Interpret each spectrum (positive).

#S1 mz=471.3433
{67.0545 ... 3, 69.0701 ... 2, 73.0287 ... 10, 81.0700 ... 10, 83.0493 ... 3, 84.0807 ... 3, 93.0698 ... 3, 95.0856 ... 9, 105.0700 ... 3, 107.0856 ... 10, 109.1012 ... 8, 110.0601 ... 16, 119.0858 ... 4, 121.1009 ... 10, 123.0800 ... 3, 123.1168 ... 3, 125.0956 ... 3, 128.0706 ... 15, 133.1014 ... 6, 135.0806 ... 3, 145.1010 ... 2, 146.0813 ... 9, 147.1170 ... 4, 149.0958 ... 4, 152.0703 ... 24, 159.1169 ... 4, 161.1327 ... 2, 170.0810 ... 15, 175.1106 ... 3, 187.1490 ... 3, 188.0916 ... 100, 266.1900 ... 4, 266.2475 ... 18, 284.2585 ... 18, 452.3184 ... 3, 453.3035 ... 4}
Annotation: Small ions: 146.0813 C6H12NO3+, 133.1014 C10H13+, 121.1009 C9H13+, 109.1012 C8H13+, 107.0856 C8H11+, 95.0856 C7H11+, 81.0700 C6H9+, 73.0287 C3H5O2+. Ranked ion formulas (unconfirmed): C25H47N2O6+ (97% of fragment height). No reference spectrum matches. RT 223 s.

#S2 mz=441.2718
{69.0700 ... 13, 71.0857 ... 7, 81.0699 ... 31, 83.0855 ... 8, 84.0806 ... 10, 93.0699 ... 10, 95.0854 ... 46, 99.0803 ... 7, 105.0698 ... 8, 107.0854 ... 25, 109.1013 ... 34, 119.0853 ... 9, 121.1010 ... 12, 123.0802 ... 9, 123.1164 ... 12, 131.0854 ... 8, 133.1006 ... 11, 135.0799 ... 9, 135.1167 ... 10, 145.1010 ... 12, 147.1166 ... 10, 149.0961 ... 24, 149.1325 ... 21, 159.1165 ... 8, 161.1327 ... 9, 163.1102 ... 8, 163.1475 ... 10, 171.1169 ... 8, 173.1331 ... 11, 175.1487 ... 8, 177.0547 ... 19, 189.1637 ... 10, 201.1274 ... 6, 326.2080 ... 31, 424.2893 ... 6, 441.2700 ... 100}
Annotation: Small ions: 173.1331 C13H17+, 171.1169 C13H15+, 163.1475 C12H19+, 161.1327 C12H17+, 159.1165 C12H15+, 149.1325 C11H17+, 147.1166 C11H15+, 145.1010 C11H13+, 135.1167 C10H15+, 133.1006 C10H13+, 131.0854 C10H11+, 123.1164 C9H15+, 121.1010 C9H13+, 119.0853 C9H11+, 109.1013 C8H13+, 107.0854 C8H11+, 105.0698 C8H9+, 95.0854 C7H11+, 93.0699 C7H9+, 84.0806 C5H10N+, 83.0855 C6H11+, 81.0699 C6H9+, 71.0857 C5H11+, 69.0700 C5H9+. Commonly read as 84.0806 (lysine or pipecolate immonium), though other structures fit. Ranked ion formulas (unconfirmed): C19H42N2O7P+ (100% of fragment height). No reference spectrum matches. RT 229 s.

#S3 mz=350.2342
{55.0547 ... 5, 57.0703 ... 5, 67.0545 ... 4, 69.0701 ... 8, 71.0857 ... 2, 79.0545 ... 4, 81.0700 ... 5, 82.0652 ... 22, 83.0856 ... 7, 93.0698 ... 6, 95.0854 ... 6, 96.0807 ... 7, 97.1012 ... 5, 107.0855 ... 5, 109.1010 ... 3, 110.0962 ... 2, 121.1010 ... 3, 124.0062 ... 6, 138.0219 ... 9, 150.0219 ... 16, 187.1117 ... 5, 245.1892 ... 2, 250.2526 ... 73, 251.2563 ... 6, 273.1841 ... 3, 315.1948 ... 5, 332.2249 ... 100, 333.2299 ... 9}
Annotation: Likely formula C17H35NO4S ([M+H]+, ion C17H36NO4S+). Estimated probability 0.88. RT 230 s.
Peak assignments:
  55.0547 = C4H7+
  57.0703 = C4H9+
  67.0545 = C5H7+
  69.0701 = C5H9+
  79.0545 = C6H7+
  81.0700 = C6H9+
  82.0652 = C5H8N+
  83.0856 = C6H11+
  93.0698 = C7H9+
  95.0854 = C7H11+
  96.0807 = C6H10N+
  97.1012 = C7H13+
  107.0855 = C8H11+
  124.0062 = C2H6NO3S+
  138.0219 = C3H8NO3S+
  150.0219 = C4H8NO3S+
  187.1117 = C13H15O+
  250.2526 = C17H32N+ loss of H4O4S
  332.2249 = C17H34NO3S+ loss of H2O

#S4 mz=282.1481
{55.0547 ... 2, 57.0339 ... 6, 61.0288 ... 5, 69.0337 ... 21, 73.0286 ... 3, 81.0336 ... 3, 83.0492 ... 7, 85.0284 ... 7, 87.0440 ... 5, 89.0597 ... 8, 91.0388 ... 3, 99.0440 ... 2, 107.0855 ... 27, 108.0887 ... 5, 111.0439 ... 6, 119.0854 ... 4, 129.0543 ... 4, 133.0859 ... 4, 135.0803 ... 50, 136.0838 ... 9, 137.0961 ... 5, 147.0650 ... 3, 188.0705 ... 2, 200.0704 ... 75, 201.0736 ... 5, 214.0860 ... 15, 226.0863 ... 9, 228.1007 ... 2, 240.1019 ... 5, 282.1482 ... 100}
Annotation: Likely formula C18H19NO2 ([M+H]+, ion C18H20NO2+). Estimated probability 0.78. RT 230 s.
Peak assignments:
  57.0339 = C3H5O+
  61.0288 = C2H5O2+
  69.0337 = C4H5O+
  73.0286 = C3H5O2+
  83.0492 = C5H7O+
  85.0284 = C4H5O2+
  87.0440 = C4H7O2+
  107.0855 = C8H11+
  111.0439 = C6H7O2+
  119.0854 = C9H11+
  135.0803 = C9H11O+
  137.0961 = C9H13O+
  200.0704 = C12H10NO2+ loss of C6H10
  214.0860 = C13H12NO2+ loss of C5H8
  226.0863 = C14H12NO2+ loss of C4H8
  240.1019 = C15H14NO2+ loss of C3H6
  282.1482 = precursor

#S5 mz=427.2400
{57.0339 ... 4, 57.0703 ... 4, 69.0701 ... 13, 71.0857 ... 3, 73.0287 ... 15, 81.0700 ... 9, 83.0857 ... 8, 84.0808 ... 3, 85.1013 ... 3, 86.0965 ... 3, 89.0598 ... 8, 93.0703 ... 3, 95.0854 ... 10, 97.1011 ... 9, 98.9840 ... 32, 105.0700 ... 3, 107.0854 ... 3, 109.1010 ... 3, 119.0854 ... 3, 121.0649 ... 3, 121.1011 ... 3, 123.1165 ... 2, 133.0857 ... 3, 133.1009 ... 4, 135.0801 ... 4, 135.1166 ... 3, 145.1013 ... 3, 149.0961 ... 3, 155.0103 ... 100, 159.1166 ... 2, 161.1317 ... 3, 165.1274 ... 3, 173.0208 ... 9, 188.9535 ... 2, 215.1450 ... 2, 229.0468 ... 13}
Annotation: Small ions: 97.1011 C7H13+, 95.0854 C7H11+, 89.0598 C4H9O2+, 83.0857 C6H11+, 81.0700 C6H9+, 73.0287 C3H5O2+, 69.0701 C5H9+. No formula scored well. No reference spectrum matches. RT 231 s.

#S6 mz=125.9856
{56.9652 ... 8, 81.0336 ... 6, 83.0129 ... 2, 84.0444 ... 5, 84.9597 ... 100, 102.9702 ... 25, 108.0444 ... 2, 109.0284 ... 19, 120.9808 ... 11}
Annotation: Probably not a sample metabolite as such: calcium adduct ion, CaC3H4NO2+. Estimated probability 0.65. RT 231 s.

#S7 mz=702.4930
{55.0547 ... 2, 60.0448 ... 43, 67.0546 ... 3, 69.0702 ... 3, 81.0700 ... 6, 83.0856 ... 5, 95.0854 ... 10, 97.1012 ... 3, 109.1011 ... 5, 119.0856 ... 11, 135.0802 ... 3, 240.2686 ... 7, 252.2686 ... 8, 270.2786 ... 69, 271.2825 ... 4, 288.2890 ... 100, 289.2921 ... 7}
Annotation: Ranked ion formulas (unconfirmed): C41H68NO8+ (92% of fragment height). Top candidate: [M+H]+ of C41H67NO8. Under C41H68NO8+: main product ions: 288.2890 C17H38NO2+, 270.2786 C17H36NO+, 252.2686 C17H34N+, 240.2686 C16H34N+, 119.0856 C9H11+, 109.1011 C8H13+, 95.0854 C7H11+, 83.0856 C6H11+, 81.0700 C6H9+, 60.0448 C2H6NO+. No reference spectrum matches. RT 233 s.

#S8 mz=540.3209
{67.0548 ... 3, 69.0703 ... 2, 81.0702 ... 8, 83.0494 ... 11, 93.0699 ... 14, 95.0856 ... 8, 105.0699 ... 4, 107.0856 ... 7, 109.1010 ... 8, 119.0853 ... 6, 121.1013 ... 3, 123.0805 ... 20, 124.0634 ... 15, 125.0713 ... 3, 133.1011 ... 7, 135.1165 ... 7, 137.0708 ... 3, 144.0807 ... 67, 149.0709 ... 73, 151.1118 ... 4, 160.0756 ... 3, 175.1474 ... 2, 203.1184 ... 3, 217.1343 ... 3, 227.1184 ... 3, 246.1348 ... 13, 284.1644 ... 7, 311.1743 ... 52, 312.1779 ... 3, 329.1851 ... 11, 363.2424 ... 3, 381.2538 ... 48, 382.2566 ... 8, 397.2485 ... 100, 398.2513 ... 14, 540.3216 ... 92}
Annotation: Small ions: 144.0807 C10H10N+, 135.1165 C10H15+, 133.1011 C10H13+, 119.0853 C9H11+, 109.1010 C8H13+, 107.0856 C8H11+, 95.0856 C7H11+, 93.0699 C7H9+, 83.0494 C5H7O+, 81.0702 C6H9+. Ranked ion formulas (unconfirmed): C34H42N3O3+ (93% of fragment height). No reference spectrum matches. RT 233 s.

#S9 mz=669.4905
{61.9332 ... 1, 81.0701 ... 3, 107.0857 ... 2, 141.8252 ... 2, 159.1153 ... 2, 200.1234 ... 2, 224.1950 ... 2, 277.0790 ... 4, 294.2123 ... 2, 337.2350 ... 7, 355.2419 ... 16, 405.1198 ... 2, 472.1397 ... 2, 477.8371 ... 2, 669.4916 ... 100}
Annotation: Best ion formula, uncertain: C36H70NaO9+. RT 237 s.

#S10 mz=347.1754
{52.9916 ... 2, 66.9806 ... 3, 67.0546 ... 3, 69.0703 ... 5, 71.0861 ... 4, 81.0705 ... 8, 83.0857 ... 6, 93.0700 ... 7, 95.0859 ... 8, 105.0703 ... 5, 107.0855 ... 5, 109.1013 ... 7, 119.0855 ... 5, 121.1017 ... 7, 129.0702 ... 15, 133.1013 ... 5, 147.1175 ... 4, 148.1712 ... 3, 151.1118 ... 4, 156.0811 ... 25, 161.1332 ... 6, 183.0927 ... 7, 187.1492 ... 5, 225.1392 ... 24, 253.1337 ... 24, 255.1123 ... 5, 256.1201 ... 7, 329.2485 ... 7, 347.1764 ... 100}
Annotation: Small ions: 161.1332 C12H17+, 156.0811 C11H10N+, 151.1118 C10H15O+, 147.1175 C11H15+, 133.1013 C10H13+, 129.0702 C10H9+, 121.1017 C9H13+, 119.0855 C9H11+, 109.1013 C8H13+, 107.0855 C8H11+, 105.0703 C8H9+, 95.0859 C7H11+, 93.0700 C7H9+, 83.0857 C6H11+, 81.0705 C6H9+, 71.0861 C5H11+, 69.0703 C5H9+, 67.0546 C5H7+. Ranked ion formulas (unconfirmed): C22H23N2O2+ (91% of fragment height). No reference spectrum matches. RT 238 s.

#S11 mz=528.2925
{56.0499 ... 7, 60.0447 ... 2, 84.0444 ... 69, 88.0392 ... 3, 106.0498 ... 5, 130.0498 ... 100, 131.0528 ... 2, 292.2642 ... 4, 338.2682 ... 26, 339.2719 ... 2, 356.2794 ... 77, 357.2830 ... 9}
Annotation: Best ion formula, uncertain: C28H43NNaO7+. A better scan would help confirm this. Estimated probability 0.75. RT 238 s.
Peak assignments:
  56.0499 = C3H6N+
  84.0444 = C4H6NO+
  106.0498 = C3H8NO3+
  130.0498 = C5H8NO3+
  356.2794 = C20H38NO4+

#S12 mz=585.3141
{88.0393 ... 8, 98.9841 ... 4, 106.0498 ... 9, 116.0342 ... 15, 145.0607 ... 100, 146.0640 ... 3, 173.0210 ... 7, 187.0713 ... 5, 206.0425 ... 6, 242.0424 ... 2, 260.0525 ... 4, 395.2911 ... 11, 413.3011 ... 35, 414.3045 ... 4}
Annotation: Likely formula C25H49N2O11P ([M+H]+, ion C25H50N2O11P+). Estimated probability 0.74. RT 239 s.
Peak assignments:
  88.0393 = C3H6NO2+
  106.0498 = C3H8NO3+
  116.0342 = C4H6NO3+
  145.0607 = C5H9N2O3+
  173.0210 = C3H10O6P+
  187.0713 = C7H11N2O4+
  206.0425 = C3H13NO7P+
  260.0525 = C6H15NO8P+
Ranked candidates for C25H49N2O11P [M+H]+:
  CC(C)CCCCCCCCCCCC(O)CC(=O)NCC(=O)NC(COP(=O)(O)OCC(O)CO)C(=O)O (in silico) (0.15)
  something else (0.85)

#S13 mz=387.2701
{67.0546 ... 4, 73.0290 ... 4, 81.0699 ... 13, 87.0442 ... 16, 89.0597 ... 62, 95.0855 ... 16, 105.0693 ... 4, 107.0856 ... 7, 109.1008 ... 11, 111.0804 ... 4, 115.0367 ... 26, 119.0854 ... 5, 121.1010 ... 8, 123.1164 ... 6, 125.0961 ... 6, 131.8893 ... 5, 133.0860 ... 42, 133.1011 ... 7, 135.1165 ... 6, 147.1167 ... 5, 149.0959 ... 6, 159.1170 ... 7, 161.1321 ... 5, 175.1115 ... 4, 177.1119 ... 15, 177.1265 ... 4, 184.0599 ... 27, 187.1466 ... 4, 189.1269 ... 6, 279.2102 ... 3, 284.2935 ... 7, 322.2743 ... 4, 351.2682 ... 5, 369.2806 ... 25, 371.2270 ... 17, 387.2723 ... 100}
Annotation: Small ions: 161.1321 C12H17+, 159.1170 C12H15+, 147.1167 C11H15+, 135.1165 C10H15+, 133.1011 C10H13+, 133.0860 C6H13O3+, 123.1164 C9H15+, 121.1010 C9H13+, 119.0854 C9H11+, 109.1008 C8H13+, 107.0856 C8H11+, 105.0693 C8H9+, 95.0855 C7H11+, 89.0597 C4H9O2+, 87.0442 C4H7O2+, 81.0699 C6H9+, 73.0290 C3H5O2+, 67.0546 C5H7+. Commonly read as 133.0860 (polyethylene glycol unit), 89.0597 (polyethylene glycol unit), though other structures fit. No formula scored well. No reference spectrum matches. RT 240 s.

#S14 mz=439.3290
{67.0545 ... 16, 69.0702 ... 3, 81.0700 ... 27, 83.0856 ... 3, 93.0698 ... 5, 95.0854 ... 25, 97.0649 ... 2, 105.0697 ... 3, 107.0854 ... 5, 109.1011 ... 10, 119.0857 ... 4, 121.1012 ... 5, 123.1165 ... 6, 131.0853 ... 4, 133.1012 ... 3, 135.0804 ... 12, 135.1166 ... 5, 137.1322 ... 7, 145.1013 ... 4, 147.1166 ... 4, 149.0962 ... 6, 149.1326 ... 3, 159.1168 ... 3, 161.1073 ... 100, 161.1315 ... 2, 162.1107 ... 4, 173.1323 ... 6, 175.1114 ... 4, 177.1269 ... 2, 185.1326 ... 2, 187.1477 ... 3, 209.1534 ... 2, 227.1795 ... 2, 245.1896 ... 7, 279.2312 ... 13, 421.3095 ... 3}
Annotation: Best ion formula, uncertain: C28H43N2O2+. Estimated probability 0.54. RT 249 s.
Peak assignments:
  67.0545 = C5H7+
  81.0700 = C6H9+
  93.0698 = C7H9+
  95.0854 = C7H11+
  107.0854 = C8H11+
  109.1011 = C8H13+
  119.0857 = C9H11+
  121.1012 = C9H13+
  123.1165 = C9H15+
  135.0804 = C9H11O+
  135.1166 = C10H15+
  137.1322 = C10H17+
  145.1013 = C11H13+
  149.0962 = C10H13O+
  161.1073 = C10H13N2+
  173.1323 = C13H17+
  175.1114 = C12H15O+
  245.1896 = C17H25O+
  279.2312 = C18H31O2+

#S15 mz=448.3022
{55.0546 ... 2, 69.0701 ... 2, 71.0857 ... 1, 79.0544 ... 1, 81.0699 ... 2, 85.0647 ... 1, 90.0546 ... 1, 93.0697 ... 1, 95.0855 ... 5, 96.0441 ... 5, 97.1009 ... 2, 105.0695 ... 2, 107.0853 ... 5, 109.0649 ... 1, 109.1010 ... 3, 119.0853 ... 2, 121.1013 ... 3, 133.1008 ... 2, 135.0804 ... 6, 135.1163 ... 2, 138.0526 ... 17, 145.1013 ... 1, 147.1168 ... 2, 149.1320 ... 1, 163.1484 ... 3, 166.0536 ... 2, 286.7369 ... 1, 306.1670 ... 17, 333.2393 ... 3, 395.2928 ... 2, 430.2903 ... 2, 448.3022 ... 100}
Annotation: Best ion formula, uncertain: C24H43NNaO5+. This ion alone may not settle the call. Estimated probability 0.51. RT 251 s.
Peak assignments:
  55.0546 = C4H7+
  69.0701 = C5H9+
  71.0857 = C5H11+
  79.0544 = C6H7+
  81.0699 = C6H9+
  85.0647 = C5H9O+
  90.0546 = C3H8NO2+
  93.0697 = C7H9+
  95.0855 = C7H11+
  96.0441 = C5H6NO+
  97.1009 = C7H13+
  105.0695 = C8H9+
  107.0853 = C8H11+
  109.0649 = C7H9O+
  109.1010 = C8H13+
  119.0853 = C9H11+
  121.1013 = C9H13+
  133.1008 = C10H13+
  135.0804 = C9H11O+
  135.1163 = C10H15+
  138.0526 = C5H9NNaO2+
  145.1013 = C11H13+
  147.1168 = C11H15+
  149.1320 = C11H17+
  163.1484 = C12H19+
  306.1670 = C15H25NNaO4+
  333.2393 = C19H34NaO3+
  430.2903 = C24H41NNaO4+ loss of H2O
  448.3022 = precursor

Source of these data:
Source given for the study: environmental samples
Acquired on: Q Exactive
Preparation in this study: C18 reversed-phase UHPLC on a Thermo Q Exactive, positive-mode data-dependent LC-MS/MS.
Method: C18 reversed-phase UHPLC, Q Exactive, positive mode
Project: EMP 500 Metabolomics
